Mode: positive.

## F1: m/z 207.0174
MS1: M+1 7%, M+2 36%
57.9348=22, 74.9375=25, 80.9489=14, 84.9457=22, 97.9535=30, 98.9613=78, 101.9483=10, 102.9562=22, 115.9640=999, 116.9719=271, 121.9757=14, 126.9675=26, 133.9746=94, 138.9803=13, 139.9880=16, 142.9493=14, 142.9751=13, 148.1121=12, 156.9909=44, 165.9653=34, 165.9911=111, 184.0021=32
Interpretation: Reads as inorganic or metal-containing ion. Estimated probability 0.80. Retention 3.6 min. Collision energy 35.

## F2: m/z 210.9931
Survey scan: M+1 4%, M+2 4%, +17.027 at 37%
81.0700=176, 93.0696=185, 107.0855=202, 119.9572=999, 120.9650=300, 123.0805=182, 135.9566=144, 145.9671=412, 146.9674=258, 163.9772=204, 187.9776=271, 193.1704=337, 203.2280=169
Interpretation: Reads as inorganic or metal-containing ion. Estimated probability 0.80. Retention 3.6 min. Collision energy 35.

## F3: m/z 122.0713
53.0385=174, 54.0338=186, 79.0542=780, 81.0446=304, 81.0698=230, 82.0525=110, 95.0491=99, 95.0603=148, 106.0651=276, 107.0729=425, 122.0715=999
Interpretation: Composition C6H8N3+; not identified further. The spectrum may be mixed. Retention 3.5 min. Collision energy 35.

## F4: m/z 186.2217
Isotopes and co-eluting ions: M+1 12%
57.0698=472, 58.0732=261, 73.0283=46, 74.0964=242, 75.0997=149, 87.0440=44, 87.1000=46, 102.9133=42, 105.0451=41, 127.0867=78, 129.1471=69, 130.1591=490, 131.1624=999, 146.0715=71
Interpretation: Composition C12H28N+; not identified further. Some main peaks are unassigned, so the spectrum may be mixed. Retention 3.6 min. Collision energy 35.

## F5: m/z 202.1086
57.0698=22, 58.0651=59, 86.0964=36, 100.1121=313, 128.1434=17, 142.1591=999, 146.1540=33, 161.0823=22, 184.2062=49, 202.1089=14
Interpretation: Fragments with one fitting formula: 100.1121 C6H14N+, 58.0651 C3H8N+. The spectrum may be mixed. Retention 3.6 min. Collision energy 35.

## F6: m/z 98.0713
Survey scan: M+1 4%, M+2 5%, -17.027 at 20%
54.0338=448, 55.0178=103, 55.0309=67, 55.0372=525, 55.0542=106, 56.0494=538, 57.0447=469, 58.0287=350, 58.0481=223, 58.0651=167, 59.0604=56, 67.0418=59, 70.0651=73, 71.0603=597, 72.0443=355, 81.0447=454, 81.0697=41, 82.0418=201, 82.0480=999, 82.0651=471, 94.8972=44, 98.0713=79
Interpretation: Composition C4H8N3+; not identified further. Some main peaks are unassigned, so the spectrum may be mixed. Retention 3.5 min. Collision energy 35.

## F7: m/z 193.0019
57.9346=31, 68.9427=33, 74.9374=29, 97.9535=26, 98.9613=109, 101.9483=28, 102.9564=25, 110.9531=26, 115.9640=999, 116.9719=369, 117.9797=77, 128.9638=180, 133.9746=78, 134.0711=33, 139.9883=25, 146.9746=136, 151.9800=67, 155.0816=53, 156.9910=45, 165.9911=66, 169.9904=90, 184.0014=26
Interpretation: Reads as inorganic or metal-containing ion. Estimated probability 0.80. The spectrum may be mixed. Retention 3.6 min. Collision energy 35.

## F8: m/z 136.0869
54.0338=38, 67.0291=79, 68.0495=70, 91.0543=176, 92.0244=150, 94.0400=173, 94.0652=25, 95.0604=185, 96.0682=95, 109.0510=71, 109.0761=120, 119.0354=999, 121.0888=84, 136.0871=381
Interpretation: Composition C7H10N3+; not identified further. The spectrum may be mixed. Retention 3.6 min. Collision energy 35.

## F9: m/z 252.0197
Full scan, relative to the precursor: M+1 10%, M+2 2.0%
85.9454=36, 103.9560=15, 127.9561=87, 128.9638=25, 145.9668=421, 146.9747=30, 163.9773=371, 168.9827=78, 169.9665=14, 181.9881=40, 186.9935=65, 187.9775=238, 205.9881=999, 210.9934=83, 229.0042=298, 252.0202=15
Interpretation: Reads as inorganic or metal-containing ion. Estimated probability 0.80. Retention 3.6 min. Collision energy 35.

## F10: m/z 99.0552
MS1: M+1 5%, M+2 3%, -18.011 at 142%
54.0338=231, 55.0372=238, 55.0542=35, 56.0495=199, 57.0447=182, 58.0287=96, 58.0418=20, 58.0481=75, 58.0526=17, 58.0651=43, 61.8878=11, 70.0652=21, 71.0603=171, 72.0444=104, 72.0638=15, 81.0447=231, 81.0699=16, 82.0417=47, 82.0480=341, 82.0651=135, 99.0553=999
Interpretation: Likely formula C4H6N2O ([M+H]+, ion C4H7N2O+). This scan alone may not settle the call. Estimated probability 0.89. Retention 3.6 min. Collision energy 35.
Peak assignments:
  99.0553 C4H7N2O+ precursor
  81.0447 C4H5N2+ (H2O lost)
  72.0444 C3H6NO+ (HCN lost)
  71.0603 C3H7N2+ (CO lost)
  58.0287 C2H4NO+ (C2H3N lost)
  57.0447 C2H5N2+ (C2H2O lost)
  56.0495 C3H6N+ (HNCO lost)
  54.0338 C3H4N+ (CH3NO lost)

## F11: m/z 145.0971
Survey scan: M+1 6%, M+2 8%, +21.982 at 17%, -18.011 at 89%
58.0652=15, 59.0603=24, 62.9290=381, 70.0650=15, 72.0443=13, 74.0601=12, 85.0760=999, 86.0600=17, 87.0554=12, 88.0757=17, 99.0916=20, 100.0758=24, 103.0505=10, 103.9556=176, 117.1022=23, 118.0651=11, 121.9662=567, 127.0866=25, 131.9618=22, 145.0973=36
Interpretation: Likely formula C6H12N2O2 ([M+H]+, ion C6H13N2O2+). Some main peaks are unassigned, so the spectrum may be mixed. Retention 3.6 min. Collision energy 35.

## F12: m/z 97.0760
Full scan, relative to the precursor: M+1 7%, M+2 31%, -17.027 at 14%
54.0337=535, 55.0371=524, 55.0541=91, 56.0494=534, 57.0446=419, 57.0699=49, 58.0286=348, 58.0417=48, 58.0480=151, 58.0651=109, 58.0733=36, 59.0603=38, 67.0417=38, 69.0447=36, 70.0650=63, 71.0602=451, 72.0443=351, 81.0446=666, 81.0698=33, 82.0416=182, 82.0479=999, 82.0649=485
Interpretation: Composition C5H9N2+; not identified further. Retention 3.5 min. Collision energy 35.

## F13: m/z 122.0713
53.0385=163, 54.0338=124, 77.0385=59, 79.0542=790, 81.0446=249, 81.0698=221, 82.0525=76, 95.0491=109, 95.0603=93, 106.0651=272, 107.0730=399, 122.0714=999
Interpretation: Composition C6H8N3+; not identified further. The spectrum may be mixed. Retention 3.6 min. Collision energy 35.

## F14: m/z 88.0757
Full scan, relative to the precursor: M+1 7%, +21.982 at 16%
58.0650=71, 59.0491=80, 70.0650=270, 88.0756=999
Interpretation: Likely formula C4H9NO ([M+H]+, ion C4H10NO+). This scan alone may not settle the call. Estimated probability 0.91. Retention 3.5 min. Collision energy 35.
Peak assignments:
  88.0756 C4H10NO+ precursor
  70.0650 C4H8N+ (H2O lost)
  59.0491 C3H7O+ (CH3N lost)
  58.0650 C3H8N+ (CH2O lost)
Structure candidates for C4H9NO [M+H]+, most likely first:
  Morpholine, C1COCCN1: 37%
  2-(1-Aziridinyl)ethanol, OCCN1CC1: 5%
  something else: 58%

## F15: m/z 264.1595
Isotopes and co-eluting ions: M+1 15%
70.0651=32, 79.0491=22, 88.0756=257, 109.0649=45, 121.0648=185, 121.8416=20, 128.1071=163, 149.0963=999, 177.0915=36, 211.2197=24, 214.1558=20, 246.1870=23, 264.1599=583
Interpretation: Tentatively 1-(4-methoxyphenyl)-2-methyl-2-morpholin-4-ylpropan-1-one, COc1ccc(C(=O)C(C)(C)N2CCOCC2)cc1 or a related isomer (C15H21NO3, [M+H]+). Likely class: Organooxygen compounds. Estimated probability 0.52. Retention 3.5 min. Collision energy 35.
Peak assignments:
  264.1599 C15H22NO3+ precursor
  149.0963 C10H13O+ (C5H9NO2 lost)
  128.1071 C7H14NO+ (C8H8O2 lost)
  121.0648 C8H9O+ (C7H13NO2 lost)
  109.0649 C7H9O+ (C8H13NO2 lost)
  88.0756 C4H10NO+ (C11H12O2 lost)
Structure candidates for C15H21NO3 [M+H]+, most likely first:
  1-(4-methoxyphenyl)-2-methyl-2-morpholin-4-ylpropan-1-one, COc1ccc(C(=O)C(C)(C)N2CCOCC2)cc1: 34%
  1-(3-methoxyphenyl)-2-methyl-2-morpholin-4-ylpropan-1-one, COc1cccc(C(=O)C(C)(C)N2CCOCC2)c1: 26%
  something else: 40%

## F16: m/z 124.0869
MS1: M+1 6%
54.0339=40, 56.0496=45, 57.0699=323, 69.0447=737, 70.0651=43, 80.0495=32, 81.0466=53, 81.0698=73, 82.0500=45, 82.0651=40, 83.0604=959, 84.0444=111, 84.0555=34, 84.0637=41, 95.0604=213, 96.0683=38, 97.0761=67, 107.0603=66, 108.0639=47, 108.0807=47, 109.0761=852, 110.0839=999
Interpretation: Composition C6H10N3+; not identified further. Estimated probability 0.99. Retention 3.6 min. Collision energy 35.
Peak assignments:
  107.0603 C6H7N2+ (NH3 lost)
  97.0761 C5H9N2+ (HCN lost)
  95.0604 C5H7N2+ (CH3N lost)
  83.0604 C4H7N2+ (C2H3N lost)
  70.0651 C4H8N+ (C2H2N2 lost)
  69.0447 C3H5N2+ (C3H5N lost)
  57.0699 C4H9+ (C2HN3 lost)
  56.0496 C3H6N+ (C3H4N2 lost)

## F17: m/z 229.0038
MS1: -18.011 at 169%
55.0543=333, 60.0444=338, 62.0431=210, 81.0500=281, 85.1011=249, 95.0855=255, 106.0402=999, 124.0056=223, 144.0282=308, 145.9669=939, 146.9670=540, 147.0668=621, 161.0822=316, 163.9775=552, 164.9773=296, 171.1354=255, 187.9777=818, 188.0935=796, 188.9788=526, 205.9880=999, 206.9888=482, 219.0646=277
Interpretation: Reads as inorganic or metal-containing ion. This scan alone may not settle the call. Estimated probability 0.78. Retention 3.6 min. Collision energy 35.

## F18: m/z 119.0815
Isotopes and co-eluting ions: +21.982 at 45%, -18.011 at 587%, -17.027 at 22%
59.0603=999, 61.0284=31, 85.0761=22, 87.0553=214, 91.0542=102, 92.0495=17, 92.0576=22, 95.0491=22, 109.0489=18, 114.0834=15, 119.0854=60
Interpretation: Best ion formula, uncertain: C4H11N2O2+. Estimated probability 0.83. Retention 3.6 min. Collision energy 35.
Peak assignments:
  87.0553 C3H7N2O+ (CH4O lost)
  59.0603 C2H7N2+ (C2H4O2 lost)

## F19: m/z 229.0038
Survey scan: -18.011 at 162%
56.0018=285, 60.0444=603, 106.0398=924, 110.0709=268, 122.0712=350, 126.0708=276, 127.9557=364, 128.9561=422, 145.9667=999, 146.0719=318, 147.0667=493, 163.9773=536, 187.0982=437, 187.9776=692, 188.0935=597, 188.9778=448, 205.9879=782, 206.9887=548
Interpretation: Reads as inorganic or metal-containing ion. This scan alone may not settle the call. Estimated probability 0.78. Retention 3.5 min. Collision energy 35.

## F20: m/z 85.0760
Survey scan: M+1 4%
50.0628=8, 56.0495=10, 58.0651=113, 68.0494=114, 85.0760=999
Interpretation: Likely formula C4H8N2 ([M+H]+, ion C4H9N2+). Estimated probability 0.71. Retention 3.6 min. Collision energy 35.
Peak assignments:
  85.0760 C4H9N2+ precursor
  68.0494 C4H6N+ (NH3 lost)
  58.0651 C3H8N+ (HCN lost)
  56.0495 C3H6N+ (CH3N lost)

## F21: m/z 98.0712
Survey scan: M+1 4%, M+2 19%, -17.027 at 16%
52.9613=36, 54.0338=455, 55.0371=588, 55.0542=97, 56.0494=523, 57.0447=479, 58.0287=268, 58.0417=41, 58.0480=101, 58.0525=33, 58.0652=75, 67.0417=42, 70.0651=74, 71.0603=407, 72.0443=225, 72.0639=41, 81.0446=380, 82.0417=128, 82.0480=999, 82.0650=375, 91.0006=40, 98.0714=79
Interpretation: Composition C4H8N3+; not identified further. Some main peaks are unassigned, so the spectrum may be mixed. Retention 3.6 min. Collision energy 35.

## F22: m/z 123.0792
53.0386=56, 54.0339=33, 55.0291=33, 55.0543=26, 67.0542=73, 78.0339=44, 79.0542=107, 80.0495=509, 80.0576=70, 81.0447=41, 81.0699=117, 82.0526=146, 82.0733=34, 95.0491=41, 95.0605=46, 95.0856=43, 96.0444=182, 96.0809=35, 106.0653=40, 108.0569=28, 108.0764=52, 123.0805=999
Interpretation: Best ion formula, uncertain: C8H11O+. The spectrum may be mixed. Retention 3.6 min. Collision energy 35.

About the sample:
Species: Homo sapiens
Acquired on: Thermo Orbitrap Fusion Lumos Tribrid
Sample metadata: clinical group: leukemia; material: pre-infusion CD19 CAR-T cells; method: HILIC positive mode; sample source: CAR-T cells; outcome: Long term responders
Data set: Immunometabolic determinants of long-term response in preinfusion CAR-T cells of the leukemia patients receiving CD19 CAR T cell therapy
